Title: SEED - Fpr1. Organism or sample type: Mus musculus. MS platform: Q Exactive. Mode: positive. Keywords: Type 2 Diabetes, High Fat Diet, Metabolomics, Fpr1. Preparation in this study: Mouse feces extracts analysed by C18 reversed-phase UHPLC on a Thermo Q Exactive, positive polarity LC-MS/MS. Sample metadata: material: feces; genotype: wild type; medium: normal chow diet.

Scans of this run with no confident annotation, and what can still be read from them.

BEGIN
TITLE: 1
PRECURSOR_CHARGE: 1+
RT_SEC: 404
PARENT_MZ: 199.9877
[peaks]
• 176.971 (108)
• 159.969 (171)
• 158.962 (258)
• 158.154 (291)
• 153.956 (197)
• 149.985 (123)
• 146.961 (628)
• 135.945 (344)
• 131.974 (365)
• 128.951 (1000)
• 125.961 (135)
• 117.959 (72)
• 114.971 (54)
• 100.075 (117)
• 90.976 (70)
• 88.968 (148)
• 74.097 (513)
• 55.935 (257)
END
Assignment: Reads as inorganic or metal-containing ion. Estimated probability 0.80.

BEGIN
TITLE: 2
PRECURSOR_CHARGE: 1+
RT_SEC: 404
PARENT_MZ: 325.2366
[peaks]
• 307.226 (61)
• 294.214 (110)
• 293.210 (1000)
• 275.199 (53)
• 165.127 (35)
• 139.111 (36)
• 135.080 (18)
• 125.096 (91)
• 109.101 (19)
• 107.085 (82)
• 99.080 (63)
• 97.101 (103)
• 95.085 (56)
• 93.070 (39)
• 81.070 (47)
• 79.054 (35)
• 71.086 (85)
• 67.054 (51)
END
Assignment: Precursor loses CH4O to 293.210. Main product ions: 293.210 C18H29O3+, 125.096 C8H13O+, 97.101 C7H13+. Tentatively the lipid FA 18:3;O2 methyl ester (C19H32O4, [M+H]+). Estimated probability 0.67.

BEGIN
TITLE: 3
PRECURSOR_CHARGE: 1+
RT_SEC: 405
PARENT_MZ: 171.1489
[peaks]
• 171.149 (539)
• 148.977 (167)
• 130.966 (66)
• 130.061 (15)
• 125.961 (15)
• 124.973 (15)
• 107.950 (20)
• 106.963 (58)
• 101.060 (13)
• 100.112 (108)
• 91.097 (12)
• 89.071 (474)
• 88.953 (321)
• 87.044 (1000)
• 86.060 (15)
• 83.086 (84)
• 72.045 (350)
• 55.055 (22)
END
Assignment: Fragment formulas: 100.112 C6H14N+, 89.071 C3H9N2O+, 72.045 C3H6NO+. Ion C9H19N2O+, likely [M+H]+ of C9H18N2O; structure open. Some main peaks are unassigned, so the spectrum may be mixed.

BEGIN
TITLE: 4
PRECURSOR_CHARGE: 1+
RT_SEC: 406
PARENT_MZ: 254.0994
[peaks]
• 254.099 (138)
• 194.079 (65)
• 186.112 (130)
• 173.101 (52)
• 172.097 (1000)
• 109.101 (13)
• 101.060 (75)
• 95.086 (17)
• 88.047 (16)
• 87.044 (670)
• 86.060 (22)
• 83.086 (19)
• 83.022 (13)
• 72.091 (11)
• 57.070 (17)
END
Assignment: Fragment formulas: 172.097 C8H14NO3+, 87.044 C4H7O2+. [M+Na]+ of C10H17NO5; best candidate, uncertain: 2-[acetyl(2-acetyloxyethyl)amino]ethyl acetate, CC(=O)OCCN(CCOC(C)=O)C(C)=O. Class: Carboxylic acids and derivatives. Estimated probability 0.65.
Possible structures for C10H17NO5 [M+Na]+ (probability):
2-[acetyl(2-acetyloxyethyl)amino]ethyl acetate, CC(=O)OCCN(CCOC(C)=O)C(C)=O: 65%
none of these: 35%

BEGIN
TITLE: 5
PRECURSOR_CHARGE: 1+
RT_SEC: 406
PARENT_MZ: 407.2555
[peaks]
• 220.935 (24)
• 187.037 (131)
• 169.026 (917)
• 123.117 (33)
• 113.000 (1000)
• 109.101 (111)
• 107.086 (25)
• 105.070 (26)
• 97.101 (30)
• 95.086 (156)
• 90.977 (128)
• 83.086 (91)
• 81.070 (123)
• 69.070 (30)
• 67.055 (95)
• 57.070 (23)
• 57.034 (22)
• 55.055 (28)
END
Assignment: Assigned ions: 187.037 C4H12O6P+, 169.026 C4H10O5P+, 113.000 CH6O4P+, 109.101 C8H13+, 95.086 C7H11+, 81.070 C6H9+. Ion C20H40O6P+, likely [M+H]+ of C20H39O6P; structure open. Estimated probability 0.79.
Possible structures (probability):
CCCCCCCCCCCCCCCC(=O)OCC1COP(=O)(OC)O1 as [M+H]+ (in silico): 16%
CCCCCCCCCCCCCCCC(=O)OCC(O)COP(=O)(O)OC as [M+H-H2O]+: 9%
none of these: 75%

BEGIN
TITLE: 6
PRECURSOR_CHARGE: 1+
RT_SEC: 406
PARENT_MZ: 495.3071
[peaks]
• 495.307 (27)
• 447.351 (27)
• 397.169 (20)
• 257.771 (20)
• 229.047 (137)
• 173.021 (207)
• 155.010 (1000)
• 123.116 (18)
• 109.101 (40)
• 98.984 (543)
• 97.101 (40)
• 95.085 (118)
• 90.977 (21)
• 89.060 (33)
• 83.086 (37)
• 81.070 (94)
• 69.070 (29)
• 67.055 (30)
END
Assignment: Fragment formulas: 155.010 C3H8O5P+, 98.984 H4O4P+. Ion C24H48O8P+, likely [M+H]+ of C24H47O8P; structure open. Class: Glycerophospholipids. Estimated probability 0.99.

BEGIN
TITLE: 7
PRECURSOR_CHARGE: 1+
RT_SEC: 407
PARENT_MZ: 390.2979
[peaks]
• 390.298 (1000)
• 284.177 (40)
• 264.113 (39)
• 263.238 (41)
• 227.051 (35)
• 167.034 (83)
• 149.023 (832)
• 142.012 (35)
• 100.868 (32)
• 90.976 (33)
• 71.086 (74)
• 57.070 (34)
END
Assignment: Fragments: 263.238 C18H31O+, 149.023 C8H5O3+, 71.086 C5H11+, 57.070 C4H9+. Ion formula probably C24H40NO3+. Class: Benzene and substituted derivatives. Estimated probability 0.52.

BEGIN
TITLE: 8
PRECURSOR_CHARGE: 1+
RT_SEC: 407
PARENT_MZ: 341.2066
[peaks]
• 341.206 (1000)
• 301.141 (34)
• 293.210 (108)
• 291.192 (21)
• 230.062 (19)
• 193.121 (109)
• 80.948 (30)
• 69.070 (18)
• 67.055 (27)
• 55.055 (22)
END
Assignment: By mass alone: 69.070 C5H9+, 67.055 C5H7+, 55.055 C4H7+. Formula: undetermined. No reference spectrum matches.

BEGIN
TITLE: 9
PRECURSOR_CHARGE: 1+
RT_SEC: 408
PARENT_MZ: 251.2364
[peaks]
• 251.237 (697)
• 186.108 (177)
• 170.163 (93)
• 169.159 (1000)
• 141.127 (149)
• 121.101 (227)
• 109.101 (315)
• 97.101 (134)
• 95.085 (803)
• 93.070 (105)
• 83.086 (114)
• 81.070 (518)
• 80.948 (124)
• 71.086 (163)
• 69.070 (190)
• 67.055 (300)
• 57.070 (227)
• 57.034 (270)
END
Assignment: Ion C17H31O+, likely [M+H]+ of C17H30O; structure open. Estimated probability 0.85.
Possible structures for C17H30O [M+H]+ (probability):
CCCCCCCCC(=O)C=CC1CCCCC1 (in silico): 11%
none of these: 89%

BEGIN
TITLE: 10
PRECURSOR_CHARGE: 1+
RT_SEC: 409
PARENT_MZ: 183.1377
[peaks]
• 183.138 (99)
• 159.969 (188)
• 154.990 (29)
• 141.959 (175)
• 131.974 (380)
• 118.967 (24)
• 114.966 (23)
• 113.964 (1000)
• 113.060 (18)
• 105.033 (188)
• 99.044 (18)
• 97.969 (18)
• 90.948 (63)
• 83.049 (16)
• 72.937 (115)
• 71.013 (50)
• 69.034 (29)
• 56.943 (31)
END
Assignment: Ion C11H19O2+, likely [M+H]+ of C11H18O2; structure open. Some main peaks are unassigned, so the spectrum may be mixed.

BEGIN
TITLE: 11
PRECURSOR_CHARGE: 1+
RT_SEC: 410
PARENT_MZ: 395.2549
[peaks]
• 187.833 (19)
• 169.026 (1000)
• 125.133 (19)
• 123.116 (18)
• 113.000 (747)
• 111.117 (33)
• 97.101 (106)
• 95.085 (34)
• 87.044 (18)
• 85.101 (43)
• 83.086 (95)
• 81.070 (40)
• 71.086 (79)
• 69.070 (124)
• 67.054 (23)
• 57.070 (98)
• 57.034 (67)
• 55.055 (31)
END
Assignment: Tentative formulas, best first: C19H40O6P+ 0.58; C24H36NaO3+ 0.10. Top candidate: [M+H]+ of C19H39O6P. Under C19H40O6P+: main product ions: 169.026 C4H10O5P+, 113.000 CH6O4P+, 97.101 C7H13+, 69.070 C5H9+. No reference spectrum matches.

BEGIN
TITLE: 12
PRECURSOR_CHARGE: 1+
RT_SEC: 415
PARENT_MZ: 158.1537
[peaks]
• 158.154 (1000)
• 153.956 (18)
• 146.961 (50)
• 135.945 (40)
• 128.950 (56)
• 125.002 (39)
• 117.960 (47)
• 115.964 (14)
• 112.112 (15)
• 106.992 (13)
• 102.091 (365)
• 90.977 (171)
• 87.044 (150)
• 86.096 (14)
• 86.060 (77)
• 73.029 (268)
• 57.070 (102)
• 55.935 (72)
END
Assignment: Precursor loses C4H8 to 102.091. Peaks explained: 102.091 C5H12NO+, 57.070 C4H9+. Ion formula probably C9H20NO+.

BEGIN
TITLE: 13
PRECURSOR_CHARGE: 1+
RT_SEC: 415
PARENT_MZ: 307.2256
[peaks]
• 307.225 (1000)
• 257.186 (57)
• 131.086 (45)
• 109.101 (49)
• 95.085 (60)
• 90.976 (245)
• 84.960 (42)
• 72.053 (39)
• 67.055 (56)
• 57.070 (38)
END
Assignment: Composition C19H31O3+; not identified further. This scan alone may not settle the call.

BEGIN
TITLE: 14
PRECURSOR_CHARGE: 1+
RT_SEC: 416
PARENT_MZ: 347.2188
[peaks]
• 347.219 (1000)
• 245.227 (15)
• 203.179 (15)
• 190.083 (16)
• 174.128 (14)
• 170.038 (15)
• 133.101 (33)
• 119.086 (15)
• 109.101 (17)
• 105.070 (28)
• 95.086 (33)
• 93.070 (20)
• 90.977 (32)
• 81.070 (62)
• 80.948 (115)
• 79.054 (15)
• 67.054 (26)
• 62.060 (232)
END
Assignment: Ion formula probably C19H32NaO4+. Another ion of the same compound would help confirm this.

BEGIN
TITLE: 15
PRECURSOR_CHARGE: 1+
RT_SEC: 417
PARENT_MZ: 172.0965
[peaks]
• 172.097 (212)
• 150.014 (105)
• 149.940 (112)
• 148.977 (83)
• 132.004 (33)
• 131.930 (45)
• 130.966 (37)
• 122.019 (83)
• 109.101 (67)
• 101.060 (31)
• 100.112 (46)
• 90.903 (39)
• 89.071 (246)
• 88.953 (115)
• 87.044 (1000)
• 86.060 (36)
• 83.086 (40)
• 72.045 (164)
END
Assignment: Main product ions: 87.044 C4H7O2+, 72.045 C3H6NO+. Ion formula probably C8H14NO3+. Estimated probability 0.72.

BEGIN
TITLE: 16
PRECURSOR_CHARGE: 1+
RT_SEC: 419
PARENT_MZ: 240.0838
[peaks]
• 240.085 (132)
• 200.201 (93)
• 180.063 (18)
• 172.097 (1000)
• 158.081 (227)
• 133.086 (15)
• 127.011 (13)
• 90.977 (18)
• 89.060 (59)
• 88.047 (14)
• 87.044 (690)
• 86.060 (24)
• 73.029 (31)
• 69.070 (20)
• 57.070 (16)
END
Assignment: Ion formula probably C9H15NNaO5+. Another ion of the same compound would help confirm this. Estimated probability 0.87.

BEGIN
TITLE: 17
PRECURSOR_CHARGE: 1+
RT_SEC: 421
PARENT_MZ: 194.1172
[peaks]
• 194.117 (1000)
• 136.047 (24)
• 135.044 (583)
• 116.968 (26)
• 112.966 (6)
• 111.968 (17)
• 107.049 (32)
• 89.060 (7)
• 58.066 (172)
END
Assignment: Precursor loses C3H9N to 135.044. Fragment formulas: 135.044 C8H7O2+, 58.066 C3H8N+. [M]+ of C11H16NO2; best candidate, uncertain: (4-carboxyphenyl)methyl-trimethylazanium, C[N+](C)(C)Cc1ccc(C(=O)O)cc1. Estimated probability 0.58.
Possible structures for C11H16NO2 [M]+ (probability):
(4-carboxyphenyl)methyl-trimethylazanium, C[N+](C)(C)Cc1ccc(C(=O)O)cc1: 58%
(3-carboxyphenyl)methyl-trimethylazanium, C[N+](C)(C)Cc1cccc(C(=O)O)c1: 6%
none of these: 36%

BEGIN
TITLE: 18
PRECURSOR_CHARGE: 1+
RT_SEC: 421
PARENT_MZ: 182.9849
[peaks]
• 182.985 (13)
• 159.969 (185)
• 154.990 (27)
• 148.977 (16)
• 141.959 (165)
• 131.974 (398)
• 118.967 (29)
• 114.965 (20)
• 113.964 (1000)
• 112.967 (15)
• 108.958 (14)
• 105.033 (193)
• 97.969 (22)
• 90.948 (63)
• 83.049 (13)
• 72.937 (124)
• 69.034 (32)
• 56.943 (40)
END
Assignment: Reads as inorganic or metal-containing ion. Estimated probability 0.80.

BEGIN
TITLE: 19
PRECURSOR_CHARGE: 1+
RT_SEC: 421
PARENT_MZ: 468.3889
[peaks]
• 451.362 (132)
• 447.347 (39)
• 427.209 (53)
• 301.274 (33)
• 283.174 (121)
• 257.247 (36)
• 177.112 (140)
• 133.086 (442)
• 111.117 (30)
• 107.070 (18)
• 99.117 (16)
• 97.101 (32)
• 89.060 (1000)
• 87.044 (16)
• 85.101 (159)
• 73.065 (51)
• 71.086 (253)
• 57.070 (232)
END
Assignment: Precursor loses NH3 to 451.362. Fragment formulas: 85.101 C6H13+, 71.086 C5H11+, 57.070 C4H9+. [M+NH4]+ of C24H50O7; a weak lead is Hexaethylene glycol monododecyl ether, CCCCCCCCCCCCOCCOCCOCCOCCOCCOCCO or something close to it. Class: Organooxygen compounds. Estimated probability 0.57.
Possible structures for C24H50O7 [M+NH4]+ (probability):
Hexaethylene glycol monododecyl ether, CCCCCCCCCCCCOCCOCCOCCOCCOCCOCCO: 57%
none of these: 43%

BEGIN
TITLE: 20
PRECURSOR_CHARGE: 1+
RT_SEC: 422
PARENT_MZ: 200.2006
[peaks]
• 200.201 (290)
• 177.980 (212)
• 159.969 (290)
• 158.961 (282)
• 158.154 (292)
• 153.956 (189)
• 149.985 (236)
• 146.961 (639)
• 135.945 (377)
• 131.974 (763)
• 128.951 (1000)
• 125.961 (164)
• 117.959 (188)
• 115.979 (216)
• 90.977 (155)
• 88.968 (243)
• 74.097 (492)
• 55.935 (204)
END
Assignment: Precursor loses C3H6 to 158.154. Composition C12H26NO+; not identified further. This scan alone may not settle the call. Some main peaks are unassigned, so the spectrum may be mixed.

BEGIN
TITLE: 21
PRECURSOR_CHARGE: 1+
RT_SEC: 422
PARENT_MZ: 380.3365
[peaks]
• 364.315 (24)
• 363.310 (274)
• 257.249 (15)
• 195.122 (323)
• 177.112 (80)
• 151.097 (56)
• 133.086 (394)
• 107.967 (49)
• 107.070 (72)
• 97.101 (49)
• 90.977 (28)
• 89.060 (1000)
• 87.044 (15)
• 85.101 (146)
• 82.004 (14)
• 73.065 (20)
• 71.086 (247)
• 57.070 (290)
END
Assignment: Precursor loses NH3 to 363.310. Assigned ions: 363.310 C20H43O5+, 195.122 C8H19O5+, 107.070 C4H11O3+, 85.101 C6H13+, 71.086 C5H11+, 57.070 C4H9+. Likely 3,6,9,12-Tetraoxatetracosan-1-ol, CCCCCCCCCCCCOCCOCCOCCOCCO or a close isomer (C20H42O5, [M+NH4]+). Class: Organooxygen compounds. Estimated probability 0.80.
Possible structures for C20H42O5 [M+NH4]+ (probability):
3,6,9,12-Tetraoxatetracosan-1-ol, CCCCCCCCCCCCOCCOCCOCCOCCO: 80%
2-[2-[2-[2-(5-methylundecoxy)ethoxy]ethoxy]ethoxy]ethanol, CCCCCCC(C)CCCCOCCOCCOCCOCCO: 5%
none of these: 15%

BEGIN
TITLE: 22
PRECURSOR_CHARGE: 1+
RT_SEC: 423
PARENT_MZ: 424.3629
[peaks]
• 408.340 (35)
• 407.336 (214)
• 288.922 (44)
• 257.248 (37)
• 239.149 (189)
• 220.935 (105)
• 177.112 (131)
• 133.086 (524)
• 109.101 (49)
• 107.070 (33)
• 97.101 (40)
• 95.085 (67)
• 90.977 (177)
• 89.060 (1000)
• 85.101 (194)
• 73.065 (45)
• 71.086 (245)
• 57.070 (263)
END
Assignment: Precursor loses NH3 to 407.336. Fragment formulas: 407.336 C22H47O6+, 71.086 C5H11+, 57.070 C4H9+. [M+NH4]+ of C22H46O6; a weak lead is Laureth-5, CCCCCCCCCCCCOCCOCCOCCOCCOCCO or something close to it. Class: Organooxygen compounds. Estimated probability 0.61.
Possible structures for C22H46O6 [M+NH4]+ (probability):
Laureth-5, CCCCCCCCCCCCOCCOCCOCCOCCOCCO: 61%
CCCCCC(C)CCCCCOCCOCCOCCOCCOCCO: 7%
CCCCCCCCC(C)CCOCCOCCOCCOCCOCCO: 6%
CCCCCCC(C)CCCCOCCOCCOCCOCCOCCO: 3%
none of these: 23%

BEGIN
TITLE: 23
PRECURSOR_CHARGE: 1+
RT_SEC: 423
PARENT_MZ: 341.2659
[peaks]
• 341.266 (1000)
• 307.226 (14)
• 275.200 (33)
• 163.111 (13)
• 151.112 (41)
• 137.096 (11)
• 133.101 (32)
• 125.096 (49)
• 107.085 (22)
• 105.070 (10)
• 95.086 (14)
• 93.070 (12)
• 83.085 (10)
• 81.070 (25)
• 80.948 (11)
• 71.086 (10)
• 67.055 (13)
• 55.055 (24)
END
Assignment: Likely Triethylene Glycol Monododecyl Ether, CCCCCCCCCCCCOCCOCCOCCO or a close isomer (C18H38O4, [M+Na]+). Class: Organooxygen compounds. Another ion of the same compound would help confirm this. Estimated probability 0.70.

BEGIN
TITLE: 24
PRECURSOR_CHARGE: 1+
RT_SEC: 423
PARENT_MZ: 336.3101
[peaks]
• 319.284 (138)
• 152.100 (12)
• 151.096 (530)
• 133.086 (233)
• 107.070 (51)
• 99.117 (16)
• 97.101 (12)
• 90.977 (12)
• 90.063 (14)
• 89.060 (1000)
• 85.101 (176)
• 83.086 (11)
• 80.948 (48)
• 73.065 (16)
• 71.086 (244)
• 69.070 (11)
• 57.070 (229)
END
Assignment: Precursor loses NH3 to 319.284. Likely Triethylene Glycol Monododecyl Ether, CCCCCCCCCCCCOCCOCCOCCO or a close isomer (C18H38O4, [M+NH4]+). Class: Organooxygen compounds. Estimated probability 0.70.
Possible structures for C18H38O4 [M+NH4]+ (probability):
Triethylene Glycol Monododecyl Ether, CCCCCCCCCCCCOCCOCCOCCO: 70%
2-[2-[2-(10-methylundecoxy)ethoxy]ethoxy]ethanol, CC(C)CCCCCCCCCOCCOCCOCCO: 6%
2-[2-[2-(3-methylundecoxy)ethoxy]ethoxy]ethanol, CCCCCCCCC(C)CCOCCOCCOCCO: 5%
2-[2-[2-(9-methylundecoxy)ethoxy]ethoxy]ethanol, CCC(C)CCCCCCCCOCCOCCOCCO: 4%
2-[2-[2-(5-methylundecoxy)ethoxy]ethoxy]ethanol, CCCCCCC(C)CCCCOCCOCCOCCO: 3%
none of these: 12%

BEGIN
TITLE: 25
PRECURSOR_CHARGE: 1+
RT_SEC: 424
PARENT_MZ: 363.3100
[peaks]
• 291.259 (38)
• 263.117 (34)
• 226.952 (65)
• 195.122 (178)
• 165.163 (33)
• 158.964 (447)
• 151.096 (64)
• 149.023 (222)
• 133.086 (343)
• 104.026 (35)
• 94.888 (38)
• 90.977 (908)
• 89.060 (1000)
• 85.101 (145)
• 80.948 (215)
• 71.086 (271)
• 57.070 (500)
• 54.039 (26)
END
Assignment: Main product ions: 195.122 C8H19O5+, 151.096 C6H15O4+, 85.101 C6H13+, 71.086 C5H11+, 57.070 C4H9+. [M+H]+ of C20H42O5; a weak lead is 3,6,9,12-Tetraoxatetracosan-1-ol, CCCCCCCCCCCCOCCOCCOCCOCCO or something close to it. Class: Organooxygen compounds. Estimated probability 0.59.
Possible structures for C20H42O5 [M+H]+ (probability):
3,6,9,12-Tetraoxatetracosan-1-ol, CCCCCCCCCCCCOCCOCCOCCOCCO: 59%
2-[2-[2-[2-(3-methylundecoxy)ethoxy]ethoxy]ethoxy]ethanol, CCCCCCCCC(C)CCOCCOCCOCCOCCO: 4%
2-[2-[2-[2-(5-methylundecoxy)ethoxy]ethoxy]ethoxy]ethanol, CCCCCCC(C)CCCCOCCOCCOCCOCCO: 3%
none of these: 34%
